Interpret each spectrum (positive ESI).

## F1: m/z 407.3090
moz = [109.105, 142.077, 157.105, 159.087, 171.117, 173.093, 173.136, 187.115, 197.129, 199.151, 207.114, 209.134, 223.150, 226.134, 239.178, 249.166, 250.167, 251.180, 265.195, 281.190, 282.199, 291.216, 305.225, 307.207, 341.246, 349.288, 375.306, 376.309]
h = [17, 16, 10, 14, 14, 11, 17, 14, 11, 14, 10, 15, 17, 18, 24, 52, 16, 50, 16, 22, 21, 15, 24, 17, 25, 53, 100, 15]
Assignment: Small ions: 171.117 C13H15+. Formula: undetermined. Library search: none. Retention 6.9 min.

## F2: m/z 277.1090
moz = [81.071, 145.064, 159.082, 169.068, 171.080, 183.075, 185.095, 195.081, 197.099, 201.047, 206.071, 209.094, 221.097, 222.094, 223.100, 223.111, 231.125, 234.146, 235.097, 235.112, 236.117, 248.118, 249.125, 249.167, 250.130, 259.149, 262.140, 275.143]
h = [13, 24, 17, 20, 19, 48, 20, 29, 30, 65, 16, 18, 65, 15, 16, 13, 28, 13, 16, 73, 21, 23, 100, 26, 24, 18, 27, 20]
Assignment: Mass differences fit C2H2O to 235.097. Formula: undetermined. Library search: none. Retention 6.9 min.

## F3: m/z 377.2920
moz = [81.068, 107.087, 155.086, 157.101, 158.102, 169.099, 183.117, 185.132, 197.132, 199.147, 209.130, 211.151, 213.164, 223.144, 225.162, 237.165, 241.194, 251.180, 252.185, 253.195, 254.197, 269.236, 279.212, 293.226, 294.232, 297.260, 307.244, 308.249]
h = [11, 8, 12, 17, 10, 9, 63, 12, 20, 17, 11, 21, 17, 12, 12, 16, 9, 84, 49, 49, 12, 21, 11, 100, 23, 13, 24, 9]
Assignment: Small ions: 157.101 C12H13+, 155.086 C12H11+. Formula: undetermined. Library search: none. Retention 6.9 min.

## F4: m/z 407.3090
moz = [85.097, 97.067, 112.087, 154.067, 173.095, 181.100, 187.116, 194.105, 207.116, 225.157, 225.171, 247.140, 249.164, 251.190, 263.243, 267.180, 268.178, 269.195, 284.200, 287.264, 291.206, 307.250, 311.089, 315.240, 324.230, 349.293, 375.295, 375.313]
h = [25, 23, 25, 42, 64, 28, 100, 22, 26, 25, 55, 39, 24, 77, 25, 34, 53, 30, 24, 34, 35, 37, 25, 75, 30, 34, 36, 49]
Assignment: Small ions: 112.087 C5H10N3+. Formula: undetermined. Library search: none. Retention 6.9 min.

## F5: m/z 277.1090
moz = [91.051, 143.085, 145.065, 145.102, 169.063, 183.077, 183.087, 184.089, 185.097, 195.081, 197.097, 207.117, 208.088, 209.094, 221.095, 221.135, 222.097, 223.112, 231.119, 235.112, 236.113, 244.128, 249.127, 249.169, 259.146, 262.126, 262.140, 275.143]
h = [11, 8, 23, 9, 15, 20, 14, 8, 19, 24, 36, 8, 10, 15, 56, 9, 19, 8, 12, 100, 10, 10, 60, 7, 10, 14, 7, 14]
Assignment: Mass differences fit C5H8O4 to 145.065. Small ions: 145.102 C11H13+, 143.085 C11H11+. Formula: undetermined. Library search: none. Retention 6.9 min.

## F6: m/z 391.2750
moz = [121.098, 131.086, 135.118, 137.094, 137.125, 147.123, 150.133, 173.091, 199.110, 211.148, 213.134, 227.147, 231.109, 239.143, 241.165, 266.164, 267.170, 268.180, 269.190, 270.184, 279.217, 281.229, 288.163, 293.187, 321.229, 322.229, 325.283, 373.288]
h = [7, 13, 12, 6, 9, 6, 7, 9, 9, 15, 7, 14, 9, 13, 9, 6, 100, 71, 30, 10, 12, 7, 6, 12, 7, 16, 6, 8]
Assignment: Small ions: 131.086 C10H11+, 121.098 C4H13N2O2+. Formula: undetermined. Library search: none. Retention 6.9 min.

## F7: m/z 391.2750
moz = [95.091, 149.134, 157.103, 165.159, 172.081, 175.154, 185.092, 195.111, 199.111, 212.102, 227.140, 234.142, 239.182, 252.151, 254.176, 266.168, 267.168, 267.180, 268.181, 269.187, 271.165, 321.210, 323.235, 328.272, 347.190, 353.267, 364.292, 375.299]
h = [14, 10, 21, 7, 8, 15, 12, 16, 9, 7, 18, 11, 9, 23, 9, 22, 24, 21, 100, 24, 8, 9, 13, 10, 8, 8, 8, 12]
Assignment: Formula: undetermined. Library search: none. Retention 7.0 min.

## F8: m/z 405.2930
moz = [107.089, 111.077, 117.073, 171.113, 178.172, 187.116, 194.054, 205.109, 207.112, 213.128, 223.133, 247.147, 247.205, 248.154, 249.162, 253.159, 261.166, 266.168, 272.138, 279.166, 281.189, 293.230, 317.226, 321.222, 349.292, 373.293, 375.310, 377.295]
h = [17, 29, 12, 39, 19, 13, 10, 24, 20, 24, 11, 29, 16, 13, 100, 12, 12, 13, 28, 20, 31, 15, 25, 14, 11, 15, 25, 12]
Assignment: Small ions: 171.113 C8H15N2O2+. Formula: undetermined. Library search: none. Retention 7.0 min.

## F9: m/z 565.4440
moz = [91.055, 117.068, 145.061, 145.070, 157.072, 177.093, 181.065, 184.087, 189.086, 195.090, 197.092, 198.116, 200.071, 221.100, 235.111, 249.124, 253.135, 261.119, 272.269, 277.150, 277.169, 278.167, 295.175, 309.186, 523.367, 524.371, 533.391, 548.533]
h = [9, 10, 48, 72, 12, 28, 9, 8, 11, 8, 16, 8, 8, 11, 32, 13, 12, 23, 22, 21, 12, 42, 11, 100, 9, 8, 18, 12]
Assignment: Small ions: 145.061 C5H9N2O3+, 91.055 C7H7+. Formula: undetermined. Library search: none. Retention 7.0 min.

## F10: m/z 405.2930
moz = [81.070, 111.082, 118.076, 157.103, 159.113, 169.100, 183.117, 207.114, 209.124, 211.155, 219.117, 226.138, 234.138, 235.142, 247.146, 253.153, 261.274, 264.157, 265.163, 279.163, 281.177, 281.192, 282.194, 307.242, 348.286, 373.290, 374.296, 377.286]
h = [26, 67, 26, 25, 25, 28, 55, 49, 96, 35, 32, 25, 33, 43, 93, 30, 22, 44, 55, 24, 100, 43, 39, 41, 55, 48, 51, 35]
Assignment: Small ions: 81.070 C6H9+. Formula: undetermined. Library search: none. Retention 7.0 min.

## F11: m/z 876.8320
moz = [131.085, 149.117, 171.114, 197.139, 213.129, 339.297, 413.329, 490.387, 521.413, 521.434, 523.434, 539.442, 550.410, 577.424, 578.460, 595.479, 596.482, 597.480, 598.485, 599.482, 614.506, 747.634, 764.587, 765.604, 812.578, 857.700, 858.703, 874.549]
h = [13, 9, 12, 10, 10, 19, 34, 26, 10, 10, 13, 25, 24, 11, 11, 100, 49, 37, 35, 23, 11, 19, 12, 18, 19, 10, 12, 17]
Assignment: Small ions: 149.117 C7H17O3+, 131.085 C10H11+. Formula: undetermined. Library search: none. Retention 7.0 min.

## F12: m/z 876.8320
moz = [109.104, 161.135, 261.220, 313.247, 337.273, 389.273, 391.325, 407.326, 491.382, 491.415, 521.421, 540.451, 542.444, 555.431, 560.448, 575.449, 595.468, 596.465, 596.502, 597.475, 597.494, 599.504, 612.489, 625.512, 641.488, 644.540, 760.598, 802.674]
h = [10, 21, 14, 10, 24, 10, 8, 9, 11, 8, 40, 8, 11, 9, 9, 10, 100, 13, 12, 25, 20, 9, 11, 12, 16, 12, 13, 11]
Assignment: Formula: undetermined. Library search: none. Retention 7.0 min.

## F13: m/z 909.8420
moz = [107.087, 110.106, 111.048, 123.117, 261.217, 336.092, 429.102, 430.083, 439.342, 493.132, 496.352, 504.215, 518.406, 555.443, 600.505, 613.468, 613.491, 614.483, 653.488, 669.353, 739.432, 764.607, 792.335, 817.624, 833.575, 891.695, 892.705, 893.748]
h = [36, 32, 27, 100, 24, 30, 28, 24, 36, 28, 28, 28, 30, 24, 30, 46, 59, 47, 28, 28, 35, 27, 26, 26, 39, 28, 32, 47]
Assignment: Small ions: 123.117 C9H15+, 107.087 C8H11+. Formula: undetermined. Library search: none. Retention 7.0 min.

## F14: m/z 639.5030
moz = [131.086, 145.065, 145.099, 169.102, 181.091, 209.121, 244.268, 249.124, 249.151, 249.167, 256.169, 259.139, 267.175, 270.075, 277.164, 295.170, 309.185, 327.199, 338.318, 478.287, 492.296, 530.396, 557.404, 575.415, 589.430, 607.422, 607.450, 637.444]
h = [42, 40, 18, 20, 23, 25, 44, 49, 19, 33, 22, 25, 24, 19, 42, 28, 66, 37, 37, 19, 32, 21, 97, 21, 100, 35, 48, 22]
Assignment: Small ions: 169.102 C13H13+, 131.086 C10H11+. Formula: undetermined. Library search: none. Retention 7.0 min.

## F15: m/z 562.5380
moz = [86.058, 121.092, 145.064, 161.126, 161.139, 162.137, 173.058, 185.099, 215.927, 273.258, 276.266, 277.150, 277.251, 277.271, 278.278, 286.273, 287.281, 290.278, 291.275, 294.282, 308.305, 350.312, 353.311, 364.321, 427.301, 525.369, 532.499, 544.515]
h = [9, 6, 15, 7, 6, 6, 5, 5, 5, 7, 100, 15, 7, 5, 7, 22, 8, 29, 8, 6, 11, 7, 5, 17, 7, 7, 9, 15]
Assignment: Small ions: 161.139 C6H17N4O+. Formula: undetermined. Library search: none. Retention 7.0 min.

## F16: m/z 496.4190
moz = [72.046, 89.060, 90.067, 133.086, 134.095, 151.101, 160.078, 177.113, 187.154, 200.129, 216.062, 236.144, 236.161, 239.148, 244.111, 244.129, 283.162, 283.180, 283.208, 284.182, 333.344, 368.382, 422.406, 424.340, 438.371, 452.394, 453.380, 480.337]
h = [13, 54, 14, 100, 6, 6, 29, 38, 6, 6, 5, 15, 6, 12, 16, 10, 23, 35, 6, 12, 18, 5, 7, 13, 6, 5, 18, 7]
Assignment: Small ions: 133.086 C6H13O3+, 89.060 C4H9O2+. Often a marker: 133.086 (polyethylene glycol unit), 89.060 (polyethylene glycol unit); isomers are possible. Formula: undetermined. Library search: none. Retention 7.1 min.

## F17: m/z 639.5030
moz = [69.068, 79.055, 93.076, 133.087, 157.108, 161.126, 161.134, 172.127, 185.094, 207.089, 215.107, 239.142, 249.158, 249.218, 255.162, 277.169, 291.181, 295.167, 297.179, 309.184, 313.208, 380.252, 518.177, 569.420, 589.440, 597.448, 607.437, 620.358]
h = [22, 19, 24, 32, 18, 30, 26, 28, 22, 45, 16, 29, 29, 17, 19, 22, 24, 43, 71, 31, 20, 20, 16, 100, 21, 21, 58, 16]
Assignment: Small ions: 157.108 C6H13N4O+, 133.087 C6H13O3+. Often a marker: 133.087 (polyethylene glycol unit); isomers are possible. Formula: undetermined. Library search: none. Retention 7.1 min.

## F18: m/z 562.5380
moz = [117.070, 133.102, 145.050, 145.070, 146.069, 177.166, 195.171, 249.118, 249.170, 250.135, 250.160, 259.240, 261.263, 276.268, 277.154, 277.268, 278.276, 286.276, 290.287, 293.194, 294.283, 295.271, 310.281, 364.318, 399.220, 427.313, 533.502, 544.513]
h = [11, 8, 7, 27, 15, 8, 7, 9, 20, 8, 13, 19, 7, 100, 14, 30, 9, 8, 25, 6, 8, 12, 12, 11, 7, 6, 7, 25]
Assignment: Small ions: 133.102 C10H13+, 117.070 C9H9+. Formula: undetermined. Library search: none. Retention 7.1 min.

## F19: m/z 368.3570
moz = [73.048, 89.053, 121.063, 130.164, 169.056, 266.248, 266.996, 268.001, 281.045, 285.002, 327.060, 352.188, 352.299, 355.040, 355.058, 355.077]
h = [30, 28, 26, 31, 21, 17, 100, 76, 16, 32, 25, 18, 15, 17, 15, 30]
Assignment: Reads as siloxane background ion. A better scan would help confirm this. Estimated probability 0.90. Retention 7.1 min.

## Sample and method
MS platform: Xevo TQ MS
Run type: blank
Title: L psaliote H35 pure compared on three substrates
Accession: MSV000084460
